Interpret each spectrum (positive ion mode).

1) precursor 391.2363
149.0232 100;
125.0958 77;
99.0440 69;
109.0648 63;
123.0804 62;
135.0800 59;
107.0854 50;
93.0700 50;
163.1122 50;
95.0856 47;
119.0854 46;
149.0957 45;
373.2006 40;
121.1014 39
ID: Small ions: 163.1122 C11H15O+, 119.0854 C9H11+, 109.0648 C7H9O+, 107.0854 C8H11+, 99.0440 C5H7O2+, 95.0856 C7H11+, 93.0700 C7H9+. Formula: undetermined. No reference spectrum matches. RT 4.0 min.

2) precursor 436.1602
179.0702 100 C10H11O3+;
105.0335 43 C7H5O+;
149.0233 23 C8H5O3+;
123.0438 13 C7H7O2+;
223.0601 8 C11H11O5+;
95.0490 4;
95.0853 4;
125.0961 4;
79.0544 3;
167.0700 3
ID: Likely formula C21H22O9 ([M+NH4]+, ion C21H26NO9+). (p = 0.89). RT 3.8 min.

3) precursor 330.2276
209.1172 100;
130.1226 67;
295.1902 42 C17H27O4+ loss of H2O + NH3;
95.0854 20 C7H11+;
315.0861 14;
116.1072 13;
127.1119 12 C8H15O+;
295.2264 11;
125.0596 10 C7H9O2+;
191.1065 9;
277.1794 9 C17H25O3+ loss of 2 H2O + NH3;
81.0701 8 C6H9+;
181.1223 8 C11H17O2+;
163.1119 8 C11H15O+
ID: The ion is C17H32NO5+. This scan alone may not settle the call. (p = 0.95). RT 3.9 min.

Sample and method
Study organism: Homo sapiens
MS platform: Q Exactive
Setting: house
Extract: ethanol
Material: surface swab
Title: Homechem LCMS data
